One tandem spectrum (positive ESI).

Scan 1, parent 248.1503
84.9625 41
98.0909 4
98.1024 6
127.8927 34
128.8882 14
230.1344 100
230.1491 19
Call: Best ion formula, uncertain: C11H22NO5+. This spectrum alone may not be enough to confirm it. Much of the strong signal is not assigned to this ion. Elutes at 29.7 min.

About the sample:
Source given for the study: vinegar
MS platform: Agilent 5977B,  TripleTOF5600
Sample: material: commercial vinegar
Project: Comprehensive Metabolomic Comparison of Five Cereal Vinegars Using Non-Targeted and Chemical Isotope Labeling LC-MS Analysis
